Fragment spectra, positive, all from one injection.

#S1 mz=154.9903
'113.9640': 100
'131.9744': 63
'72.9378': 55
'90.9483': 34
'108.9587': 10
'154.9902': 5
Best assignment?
Likely inorganic or metal-containing ion. Elutes at 5.7 min.

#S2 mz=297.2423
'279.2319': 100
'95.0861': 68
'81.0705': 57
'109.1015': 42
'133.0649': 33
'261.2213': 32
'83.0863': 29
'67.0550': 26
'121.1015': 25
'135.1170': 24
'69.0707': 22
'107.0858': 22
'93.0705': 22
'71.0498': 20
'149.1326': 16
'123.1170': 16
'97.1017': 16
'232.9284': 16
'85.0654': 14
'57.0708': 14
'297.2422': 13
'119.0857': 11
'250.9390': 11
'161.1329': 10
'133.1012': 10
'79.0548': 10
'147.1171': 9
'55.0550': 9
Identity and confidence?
Composition C18H33O3+; not identified further. Elutes at 5.6 min.
Peaks:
- 55.0550 = C4H7+
- 57.0708 = C4H9+
- 67.0550 = C5H7+
- 69.0707 = C5H9+
- 71.0498 = C4H7O+
- 79.0548 = C6H7+
- 81.0705 = C6H9+
- 83.0863 = C6H11+
- 85.0654 = C5H9O+
- 93.0705 = C7H9+
- 95.0861 = C7H11+
- 97.1017 = C7H13+
- 107.0858 = C8H11+
- 109.1015 = C8H13+
- 119.0857 = C9H11+
- 121.1015 = C9H13+
- 123.1170 = C9H15+
- 133.0649 = C9H9O+
- 133.1012 = C10H13+
- 135.1170 = C10H15+
- 147.1171 = C11H15+
- 149.1326 = C11H17+
- 161.1329 = C12H17+
- 297.2422 = C18H33O3+ (precursor)

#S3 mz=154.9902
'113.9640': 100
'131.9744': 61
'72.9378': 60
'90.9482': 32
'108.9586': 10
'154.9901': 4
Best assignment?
Likely inorganic or metal-containing ion. Elutes at 5.4 min.

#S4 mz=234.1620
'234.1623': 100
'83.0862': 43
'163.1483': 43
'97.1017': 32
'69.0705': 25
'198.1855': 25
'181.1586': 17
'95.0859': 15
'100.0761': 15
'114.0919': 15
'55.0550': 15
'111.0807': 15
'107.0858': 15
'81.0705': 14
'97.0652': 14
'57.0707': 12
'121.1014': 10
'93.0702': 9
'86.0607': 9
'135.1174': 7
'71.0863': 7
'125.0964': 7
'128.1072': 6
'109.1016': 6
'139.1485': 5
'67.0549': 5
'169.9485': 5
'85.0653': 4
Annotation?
Best ion formula, uncertain: C12H25ClNO+. Elutes at 5.7 min.
Peaks:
- 55.0550 = C4H7+
- 57.0707 = C4H9+
- 67.0549 = C5H7+
- 69.0705 = C5H9+
- 71.0863 = C5H11+
- 81.0705 = C6H9+
- 83.0862 = C6H11+
- 85.0653 = C5H9O+
- 86.0607 = C4H8NO+
- 93.0702 = C7H9+
- 95.0859 = C7H11+
- 97.0652 = C6H9O+
- 97.1017 = C7H13+
- 100.0761 = C5H10NO+
- 107.0858 = C8H11+
- 109.1016 = C8H13+
- 111.0807 = C7H11O+
- 114.0919 = C6H12NO+
- 121.1014 = C9H13+
- 125.0964 = C8H13O+
- 128.1072 = C7H14NO+
- 139.1485 = C10H19+ (C2H6ClNO lost)
- 198.1855 = C12H24NO+ (HCl lost)
- 234.1623 = C12H25ClNO+ (precursor)
Possible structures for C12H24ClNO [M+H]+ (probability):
- 12-chlorododecanamide, NC(=O)CCCCCCCCCCCCl (0.37)
- something else (0.63)

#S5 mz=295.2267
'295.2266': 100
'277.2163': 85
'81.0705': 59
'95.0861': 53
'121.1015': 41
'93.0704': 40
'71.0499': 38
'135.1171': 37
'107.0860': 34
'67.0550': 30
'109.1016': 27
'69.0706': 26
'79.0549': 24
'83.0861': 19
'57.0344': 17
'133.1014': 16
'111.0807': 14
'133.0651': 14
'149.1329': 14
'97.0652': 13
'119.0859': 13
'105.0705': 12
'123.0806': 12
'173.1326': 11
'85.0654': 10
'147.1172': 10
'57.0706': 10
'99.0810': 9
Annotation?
Composition C18H31O3+; not identified further. Elutes at 5.7 min.
Peaks:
- 57.0344 = C3H5O+
- 57.0706 = C4H9+
- 67.0550 = C5H7+
- 69.0706 = C5H9+
- 71.0499 = C4H7O+
- 79.0549 = C6H7+
- 81.0705 = C6H9+
- 83.0861 = C6H11+
- 85.0654 = C5H9O+
- 93.0704 = C7H9+
- 95.0861 = C7H11+
- 97.0652 = C6H9O+
- 99.0810 = C6H11O+
- 105.0705 = C8H9+
- 107.0860 = C8H11+
- 109.1016 = C8H13+
- 111.0807 = C7H11O+
- 119.0859 = C9H11+
- 121.1015 = C9H13+
- 123.0806 = C8H11O+
- 133.0651 = C9H9O+
- 133.1014 = C10H13+
- 135.1171 = C10H15+
- 147.1172 = C11H15+
- 149.1329 = C11H17+
- 295.2266 = C18H31O3+ (precursor)

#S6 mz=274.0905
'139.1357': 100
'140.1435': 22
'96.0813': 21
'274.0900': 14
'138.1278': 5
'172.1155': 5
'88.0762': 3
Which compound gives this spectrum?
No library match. No formula scored well. Fragments with one fitting formula: 96.0813 C6H10N+. Elutes at 5.8 min.

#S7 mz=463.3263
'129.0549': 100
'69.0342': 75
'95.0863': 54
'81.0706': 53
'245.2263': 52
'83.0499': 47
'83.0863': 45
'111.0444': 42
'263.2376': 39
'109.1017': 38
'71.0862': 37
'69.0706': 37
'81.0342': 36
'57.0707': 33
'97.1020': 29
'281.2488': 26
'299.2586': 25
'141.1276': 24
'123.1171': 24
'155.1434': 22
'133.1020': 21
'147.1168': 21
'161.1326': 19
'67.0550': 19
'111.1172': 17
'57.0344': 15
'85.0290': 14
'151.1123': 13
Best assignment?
Likely formula C24H46O8 ([M+H]+, ion C24H47O8+). Likely class: Fatty Acyls. Elutes at 5.4 min.
Peaks:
- 57.0344 = C3H5O+
- 57.0707 = C4H9+
- 67.0550 = C5H7+
- 69.0342 = C4H5O+
- 69.0706 = C5H9+
- 71.0862 = C5H11+
- 81.0342 = C5H5O+
- 81.0706 = C6H9+
- 83.0499 = C5H7O+
- 83.0863 = C6H11+
- 85.0290 = C4H5O2+
- 95.0863 = C7H11+
- 97.1020 = C7H13+
- 109.1017 = C8H13+
- 111.0444 = C6H7O2+
- 111.1172 = C8H15+
- 123.1171 = C9H15+
- 129.0549 = C6H9O3+
- 133.1020 = C10H13+
- 141.1276 = C9H17O+
- 147.1168 = C11H15+
- 151.1123 = C10H15O+
- 155.1434 = C10H19O+
- 161.1326 = C12H17+
- 281.2488 = C18H33O2+
- 299.2586 = C18H35O3+
Possible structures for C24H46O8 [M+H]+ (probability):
- CCCCCCCCC1OC1CCCCCCCC(=O)OCC(O)C(O)C(O)C(O)CO (0.09)
- CCCCCCCCC(O)C(O)CCCCCCCC(=O)OCC(O)C1OCC(O)C1O (in silico) (0.07)
- something else (0.84)

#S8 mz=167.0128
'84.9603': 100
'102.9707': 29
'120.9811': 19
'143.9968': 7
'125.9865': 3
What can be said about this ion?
Likely inorganic or metal-containing ion. Elutes at 5.3 min.

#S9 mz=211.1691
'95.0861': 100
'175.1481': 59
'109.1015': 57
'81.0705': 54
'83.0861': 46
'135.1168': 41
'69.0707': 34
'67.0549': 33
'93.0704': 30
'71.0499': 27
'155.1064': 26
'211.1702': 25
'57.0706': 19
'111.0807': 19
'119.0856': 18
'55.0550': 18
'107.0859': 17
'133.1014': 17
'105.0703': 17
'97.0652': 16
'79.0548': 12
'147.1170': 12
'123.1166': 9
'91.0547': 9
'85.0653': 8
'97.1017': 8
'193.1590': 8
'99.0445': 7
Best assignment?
Probably FA 13:1;O, C13H24O3, as [M+H-H2O]+. Elutes at 5.2 min.
Peaks:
- 55.0550 = C4H7+
- 57.0706 = C4H9+
- 67.0549 = C5H7+
- 69.0707 = C5H9+
- 71.0499 = C4H7O+
- 79.0548 = C6H7+
- 81.0705 = C6H9+
- 83.0861 = C6H11+
- 85.0653 = C5H9O+
- 91.0547 = C7H7+
- 93.0704 = C7H9+
- 95.0861 = C7H11+
- 97.0652 = C6H9O+
- 97.1017 = C7H13+
- 99.0445 = C5H7O2+
- 105.0703 = C8H9+
- 107.0859 = C8H11+
- 109.1015 = C8H13+
- 111.0807 = C7H11O+
- 123.1166 = C9H15+ (C4H8O2 lost)
- 133.1014 = C10H13+ (C3H10O2 lost)
- 135.1168 = C10H15+ (C3H8O2 lost)
- 147.1170 = C11H15+ (C2H8O2 lost)
- 155.1064 = C9H15O2+ (C4H8 lost)
- 175.1481 = C13H19+ (2 H2O lost)
- 193.1590 = C13H21O+ (H2O lost)
- 211.1702 = C13H23O2+ (precursor)

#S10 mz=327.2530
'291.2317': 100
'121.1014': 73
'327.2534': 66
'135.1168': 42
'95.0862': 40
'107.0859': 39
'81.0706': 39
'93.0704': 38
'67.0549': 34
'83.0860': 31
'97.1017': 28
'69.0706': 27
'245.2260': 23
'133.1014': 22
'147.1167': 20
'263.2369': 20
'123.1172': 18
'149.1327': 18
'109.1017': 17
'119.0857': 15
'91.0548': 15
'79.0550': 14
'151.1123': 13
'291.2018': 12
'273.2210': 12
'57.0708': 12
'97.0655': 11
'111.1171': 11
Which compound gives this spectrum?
Composition C19H35O4+; not identified further. Elutes at 5.7 min.
Peaks:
- 57.0708 = C4H9+
- 67.0549 = C5H7+
- 69.0706 = C5H9+
- 79.0550 = C6H7+
- 81.0706 = C6H9+
- 83.0860 = C6H11+
- 91.0548 = C7H7+
- 93.0704 = C7H9+
- 95.0862 = C7H11+
- 97.0655 = C6H9O+
- 97.1017 = C7H13+
- 107.0859 = C8H11+
- 109.1017 = C8H13+
- 111.1171 = C8H15+
- 119.0857 = C9H11+
- 121.1014 = C9H13+
- 123.1172 = C9H15+
- 133.1014 = C10H13+
- 135.1168 = C10H15+
- 147.1167 = C11H15+
- 149.1327 = C11H17+
- 151.1123 = C10H15O+
- 327.2534 = C19H35O4+ (precursor)

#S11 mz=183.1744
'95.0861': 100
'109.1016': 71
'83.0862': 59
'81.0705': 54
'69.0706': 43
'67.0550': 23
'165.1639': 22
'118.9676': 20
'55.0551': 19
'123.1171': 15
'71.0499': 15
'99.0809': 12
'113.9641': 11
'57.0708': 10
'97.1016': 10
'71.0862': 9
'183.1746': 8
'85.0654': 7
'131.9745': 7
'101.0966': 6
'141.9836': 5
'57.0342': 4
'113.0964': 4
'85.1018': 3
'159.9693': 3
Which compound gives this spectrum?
Likely formula C12H22O ([M+H]+, ion C12H23O+). Elutes at 5.1 min.
Peaks:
- 55.0551 = C4H7+
- 57.0708 = C4H9+
- 67.0550 = C5H7+
- 69.0706 = C5H9+
- 71.0499 = C4H7O+
- 71.0862 = C5H11+
- 81.0705 = C6H9+
- 83.0862 = C6H11+
- 85.0654 = C5H9O+ (C7H14 lost)
- 95.0861 = C7H11+ (C5H12O lost)
- 97.1016 = C7H13+ (C5H10O lost)
- 99.0809 = C6H11O+ (C6H12 lost)
- 101.0966 = C6H13O+ (C6H10 lost)
- 109.1016 = C8H13+ (C4H10O lost)
- 123.1171 = C9H15+ (C3H8O lost)
- 165.1639 = C12H21+ (H2O lost)
- 183.1746 = C12H23O+ (precursor)

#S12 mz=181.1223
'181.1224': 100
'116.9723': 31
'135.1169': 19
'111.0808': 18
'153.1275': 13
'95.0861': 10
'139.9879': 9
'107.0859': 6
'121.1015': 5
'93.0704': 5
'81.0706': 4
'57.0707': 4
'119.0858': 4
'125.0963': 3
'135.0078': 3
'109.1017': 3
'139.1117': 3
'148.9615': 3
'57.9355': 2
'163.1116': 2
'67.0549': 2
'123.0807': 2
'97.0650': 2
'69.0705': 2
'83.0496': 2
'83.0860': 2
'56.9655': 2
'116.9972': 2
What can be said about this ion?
Composition C11H17O2+; not identified further. Elutes at 5.3 min.
Peaks:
- 57.0707 = C4H9+
- 67.0549 = C5H7+
- 69.0705 = C5H9+
- 81.0706 = C6H9+
- 83.0496 = C5H7O+ (C6H10O lost)
- 83.0860 = C6H11+ (C5H6O2 lost)
- 93.0704 = C7H9+ (C4H8O2 lost)
- 95.0861 = C7H11+ (C4H6O2 lost)
- 97.0650 = C6H9O+ (C5H8O lost)
- 107.0859 = C8H11+ (C3H6O2 lost)
- 109.1017 = C8H13+ (C3H4O2 lost)
- 111.0808 = C7H11O+ (C4H6O lost)
- 119.0858 = C9H11+ (C2H6O2 lost)
- 121.1015 = C9H13+ (C2H4O2 lost)
- 123.0807 = C8H11O+ (C3H6O lost)
- 125.0963 = C8H13O+ (C3H4O lost)
- 135.1169 = C10H15+ (CH2O2 lost)
- 139.1117 = C9H15O+ (C2H2O lost)
- 153.1275 = C10H17O+ (CO lost)
- 163.1116 = C11H15O+ (H2O lost)
- 181.1224 = C11H17O2+ (precursor)

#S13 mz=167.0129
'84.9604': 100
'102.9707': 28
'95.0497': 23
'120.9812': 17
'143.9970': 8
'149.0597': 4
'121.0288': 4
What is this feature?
Likely inorganic or metal-containing ion. Elutes at 5.7 min.

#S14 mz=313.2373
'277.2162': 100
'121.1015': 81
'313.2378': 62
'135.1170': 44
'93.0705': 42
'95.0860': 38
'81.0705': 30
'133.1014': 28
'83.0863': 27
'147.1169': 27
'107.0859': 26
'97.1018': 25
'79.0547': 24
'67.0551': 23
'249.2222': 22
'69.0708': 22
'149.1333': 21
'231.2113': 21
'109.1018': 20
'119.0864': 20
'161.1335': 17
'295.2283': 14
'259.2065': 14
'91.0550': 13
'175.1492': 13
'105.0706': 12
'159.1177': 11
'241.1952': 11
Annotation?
Composition C18H33O4+; not identified further. Elutes at 5.4 min.
Peaks:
- 67.0551 = C5H7+
- 69.0708 = C5H9+
- 79.0547 = C6H7+
- 81.0705 = C6H9+
- 83.0863 = C6H11+
- 91.0550 = C7H7+
- 93.0705 = C7H9+
- 95.0860 = C7H11+
- 97.1018 = C7H13+
- 105.0706 = C8H9+
- 107.0859 = C8H11+
- 109.1018 = C8H13+
- 119.0864 = C9H11+
- 121.1015 = C9H13+
- 133.1014 = C10H13+
- 135.1170 = C10H15+
- 147.1169 = C11H15+
- 149.1333 = C11H17+
- 159.1177 = C12H15+
- 161.1335 = C12H17+
- 231.2113 = C17H27+ (CH6O4 lost)
- 241.1952 = C18H25+ (H8O4 lost)
- 249.2222 = C17H29O+ (CH2O2 + H2O lost)
- 259.2065 = C18H27O+ (3 H2O lost)
- 295.2283 = C18H31O3+ (H2O lost)
- 313.2378 = C18H33O4+ (precursor)

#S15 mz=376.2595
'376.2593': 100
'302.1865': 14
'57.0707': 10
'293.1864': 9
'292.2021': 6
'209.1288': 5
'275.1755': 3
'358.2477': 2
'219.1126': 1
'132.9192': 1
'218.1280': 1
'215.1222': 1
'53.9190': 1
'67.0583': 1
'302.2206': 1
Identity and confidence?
Composition C21H34N3O3+; not identified further. Elutes at 5.4 min.

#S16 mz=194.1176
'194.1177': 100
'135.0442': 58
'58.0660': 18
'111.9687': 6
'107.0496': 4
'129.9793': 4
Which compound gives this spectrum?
Tentatively (4-carboxyphenyl)methyl-trimethylazanium, C[N+](C)(C)Cc1ccc(C(=O)O)cc1 (C11H16NO2, [M]+). Elutes at 5.1 min.
Peaks:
- 58.0660 = C3H8N+
- 107.0496 = C7H7O+ (C4H9NO lost)
- 135.0442 = C8H7O2+ (C3H9N lost)
- 194.1177 = C11H16NO2+ (precursor)
Possible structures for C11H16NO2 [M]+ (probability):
- (4-carboxyphenyl)methyl-trimethylazanium, C[N+](C)(C)Cc1ccc(C(=O)O)cc1 (0.58)
- (3-carboxyphenyl)methyl-trimethylazanium, C[N+](C)(C)Cc1cccc(C(=O)O)c1 (0.06)
- something else (0.36)

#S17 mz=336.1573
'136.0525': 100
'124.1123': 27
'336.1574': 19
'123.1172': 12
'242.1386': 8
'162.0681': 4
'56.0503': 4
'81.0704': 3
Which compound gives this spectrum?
Best ion formula, uncertain: C15H27ClNO5+. Elutes at 5.4 min.
Peaks:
- 123.1172 = C9H15+
- 124.1123 = C8H14N+
- 136.0525 = C5H11ClNO+
- 162.0681 = C7H13ClNO+
- 336.1574 = C15H27ClNO5+ (precursor)
Possible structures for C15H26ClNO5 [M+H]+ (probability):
- CC1(C)CC(OC(=O)CCC(=O)O)CC(C)(C)N1OCCCl (in silico) (0.15)
- something else (0.85)

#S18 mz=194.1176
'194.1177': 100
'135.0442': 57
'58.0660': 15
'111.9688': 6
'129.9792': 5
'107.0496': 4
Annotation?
Tentatively (4-carboxyphenyl)methyl-trimethylazanium, C[N+](C)(C)Cc1ccc(C(=O)O)cc1 (C11H16NO2, [M]+). Elutes at 5.5 min.
Peaks:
- 58.0660 = C3H8N+
- 107.0496 = C7H7O+ (C4H9NO lost)
- 135.0442 = C8H7O2+ (C3H9N lost)
- 194.1177 = C11H16NO2+ (precursor)
Possible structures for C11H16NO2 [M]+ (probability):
- (4-carboxyphenyl)methyl-trimethylazanium, C[N+](C)(C)Cc1ccc(C(=O)O)cc1 (0.58)
- (3-carboxyphenyl)methyl-trimethylazanium, C[N+](C)(C)Cc1cccc(C(=O)O)c1 (0.06)
- something else (0.36)

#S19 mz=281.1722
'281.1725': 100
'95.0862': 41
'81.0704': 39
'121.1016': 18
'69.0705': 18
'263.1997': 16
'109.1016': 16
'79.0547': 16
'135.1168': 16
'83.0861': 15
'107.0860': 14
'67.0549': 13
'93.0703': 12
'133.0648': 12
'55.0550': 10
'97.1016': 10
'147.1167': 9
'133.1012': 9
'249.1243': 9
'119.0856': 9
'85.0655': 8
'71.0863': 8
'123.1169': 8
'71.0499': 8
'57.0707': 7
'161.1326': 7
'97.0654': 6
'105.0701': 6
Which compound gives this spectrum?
Likely formula C14H26O4 ([M+Na]+, ion C14H26NaO4+). This scan alone may not settle the call. Elutes at 5.3 min.
Peaks:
- 55.0550 = C4H7+
- 57.0707 = C4H9+
- 67.0549 = C5H7+
- 69.0705 = C5H9+
- 71.0499 = C4H7O+
- 71.0863 = C5H11+
- 79.0547 = C6H7+
- 81.0704 = C6H9+
- 83.0861 = C6H11+
- 85.0655 = C5H9O+
- 93.0703 = C7H9+
- 95.0862 = C7H11+
- 97.0654 = C6H9O+
- 97.1016 = C7H13+
- 105.0701 = C8H9+
- 107.0860 = C8H11+
- 109.1016 = C8H13+
- 119.0856 = C9H11+
- 121.1016 = C9H13+
- 123.1169 = C9H15+
- 133.0648 = C9H9O+
- 133.1012 = C10H13+
- 135.1168 = C10H15+
- 147.1167 = C11H15+
- 161.1326 = C12H17+
- 281.1725 = C14H26NaO4+ (precursor)
Possible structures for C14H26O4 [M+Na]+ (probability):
- Tetradecanedioic acid, O=C(O)CCCCCCCCCCCCC(=O)O (0.14)
- something else (0.86)

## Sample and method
Organism or sample type: Homo sapiens
Instrument: Q Exactive
Study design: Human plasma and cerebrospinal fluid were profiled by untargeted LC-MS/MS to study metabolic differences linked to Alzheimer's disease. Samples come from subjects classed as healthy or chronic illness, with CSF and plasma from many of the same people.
Material: cerebrospinal fluid
Method: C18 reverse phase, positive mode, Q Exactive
Clinical group: healthy
Extract: methanol-water (4:1)
Data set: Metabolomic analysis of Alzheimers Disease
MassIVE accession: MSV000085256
